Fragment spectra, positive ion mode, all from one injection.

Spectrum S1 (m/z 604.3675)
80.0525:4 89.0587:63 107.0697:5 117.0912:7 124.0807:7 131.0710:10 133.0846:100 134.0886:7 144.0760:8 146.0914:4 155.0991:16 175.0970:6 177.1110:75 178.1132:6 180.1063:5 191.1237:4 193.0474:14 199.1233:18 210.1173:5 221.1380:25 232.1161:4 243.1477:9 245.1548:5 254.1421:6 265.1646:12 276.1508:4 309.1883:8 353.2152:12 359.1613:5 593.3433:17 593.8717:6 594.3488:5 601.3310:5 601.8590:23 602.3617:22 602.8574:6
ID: Best ion formula, uncertain: C30H54NO11+. A better scan would help confirm this. Observed at 3.7 min.

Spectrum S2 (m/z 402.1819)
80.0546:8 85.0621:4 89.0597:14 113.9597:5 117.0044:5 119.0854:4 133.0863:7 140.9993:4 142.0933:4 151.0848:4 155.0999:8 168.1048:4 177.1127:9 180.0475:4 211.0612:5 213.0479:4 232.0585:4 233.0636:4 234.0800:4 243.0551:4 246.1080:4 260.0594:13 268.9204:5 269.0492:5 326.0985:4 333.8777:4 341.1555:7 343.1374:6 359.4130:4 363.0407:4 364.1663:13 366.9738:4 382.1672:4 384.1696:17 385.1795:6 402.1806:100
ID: Best ion formula, uncertain: C21H25FN3O4+. Confidence 0.58. Observed at 3.7 min.
Annotated peaks: 119.0854: C9H11+; 168.1048: C9H13FN2+•; 211.0612: C13H9NO2+•; 232.0585: C12H10NO4+ (loss of C9H15FN2); 234.0800: C12H11FN2O2+•; 243.0551: C13H8FN2O2+ (loss of C8H17NO2); 260.0594: C13H9FN2O3+•; 269.0492: C15H8FNO3+•; 384.1696: C21H23FN3O3+ (loss of H2O); 385.1795: C21H24FN3O3+•; 402.1806: C21H25FN3O4+ (precursor)
Possible structures for C21H24FN3O4 [M+H]+ (probability): CC(=O)NC1CCCCN(c2cc3c(cc2F)c(=O)c(C(=O)O)cn3C2CC2)C1 (in silico), p=11%; other, p=89%

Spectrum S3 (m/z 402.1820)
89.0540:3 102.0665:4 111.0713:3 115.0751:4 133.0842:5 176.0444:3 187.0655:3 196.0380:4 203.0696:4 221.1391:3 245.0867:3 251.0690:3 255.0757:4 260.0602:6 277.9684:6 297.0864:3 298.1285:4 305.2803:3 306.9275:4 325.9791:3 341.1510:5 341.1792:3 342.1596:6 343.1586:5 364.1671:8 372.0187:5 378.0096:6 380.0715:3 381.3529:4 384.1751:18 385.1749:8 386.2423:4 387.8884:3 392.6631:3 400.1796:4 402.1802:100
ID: Best ion formula, uncertain: C21H25FN3O4+. Observed at 3.7 min.

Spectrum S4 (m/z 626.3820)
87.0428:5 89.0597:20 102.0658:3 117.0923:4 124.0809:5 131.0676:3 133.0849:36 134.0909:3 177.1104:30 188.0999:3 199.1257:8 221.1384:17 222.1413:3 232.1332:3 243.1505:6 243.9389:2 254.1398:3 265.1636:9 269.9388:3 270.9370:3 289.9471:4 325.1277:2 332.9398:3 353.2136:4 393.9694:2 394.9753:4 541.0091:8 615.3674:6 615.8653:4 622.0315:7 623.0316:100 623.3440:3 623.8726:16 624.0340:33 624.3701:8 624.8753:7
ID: By mass alone: 89.0597 C4H9O2+, 87.0428 C4H7O2+. Observed at 3.8 min.

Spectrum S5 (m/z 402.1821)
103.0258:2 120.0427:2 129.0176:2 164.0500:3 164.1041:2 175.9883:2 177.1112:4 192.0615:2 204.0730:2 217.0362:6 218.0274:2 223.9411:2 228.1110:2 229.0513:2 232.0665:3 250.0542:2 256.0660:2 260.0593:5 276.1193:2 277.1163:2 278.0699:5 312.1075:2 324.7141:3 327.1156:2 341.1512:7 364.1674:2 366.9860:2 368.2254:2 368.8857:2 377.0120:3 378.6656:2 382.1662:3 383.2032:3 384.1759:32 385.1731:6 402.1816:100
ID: Best ion formula, uncertain: C21H25FN3O4+. Observed at 3.8 min.

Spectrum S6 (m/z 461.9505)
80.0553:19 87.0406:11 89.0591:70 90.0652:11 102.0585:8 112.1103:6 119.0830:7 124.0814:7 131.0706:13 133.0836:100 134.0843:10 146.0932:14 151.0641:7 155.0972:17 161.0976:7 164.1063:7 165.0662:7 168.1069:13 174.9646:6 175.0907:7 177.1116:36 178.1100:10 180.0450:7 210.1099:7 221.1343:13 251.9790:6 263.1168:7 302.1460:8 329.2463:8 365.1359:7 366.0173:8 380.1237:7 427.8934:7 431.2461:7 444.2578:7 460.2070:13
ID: By mass alone: 131.0706 C6H11O3+, 89.0591 C4H9O2+. Observed at 3.8 min.

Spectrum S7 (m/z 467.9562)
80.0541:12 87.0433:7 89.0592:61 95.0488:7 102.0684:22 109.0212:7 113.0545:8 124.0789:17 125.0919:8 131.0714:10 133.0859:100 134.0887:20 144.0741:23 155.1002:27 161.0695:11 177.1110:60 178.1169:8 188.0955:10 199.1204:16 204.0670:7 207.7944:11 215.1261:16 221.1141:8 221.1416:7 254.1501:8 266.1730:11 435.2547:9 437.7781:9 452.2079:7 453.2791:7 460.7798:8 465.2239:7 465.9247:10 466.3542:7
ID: By mass alone: 133.0859 C6H13O3+, 89.0592 C4H9O2+, 87.0433 C4H7O2+. Observed at 3.8 min.

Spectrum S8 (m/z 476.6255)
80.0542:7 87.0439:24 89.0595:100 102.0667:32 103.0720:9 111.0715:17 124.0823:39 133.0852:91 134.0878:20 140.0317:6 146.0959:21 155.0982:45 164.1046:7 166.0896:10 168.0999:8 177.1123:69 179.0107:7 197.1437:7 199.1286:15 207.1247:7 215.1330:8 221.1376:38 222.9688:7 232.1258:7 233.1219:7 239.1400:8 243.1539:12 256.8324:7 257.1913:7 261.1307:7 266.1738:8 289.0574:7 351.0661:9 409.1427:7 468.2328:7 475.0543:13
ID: By mass alone: 146.0959 C10H12N+, 89.0595 C4H9O2+, 87.0439 C4H7O2+. Observed at 3.9 min.

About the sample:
Organism or sample type: Homo sapiens
Instrument: maXis
Study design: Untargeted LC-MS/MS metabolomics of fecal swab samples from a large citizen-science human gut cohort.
Material: feces
Extract: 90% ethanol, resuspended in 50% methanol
Clinical group: unhealthy (not otherwise specified)
Dataset: AmericanGut3K dataset
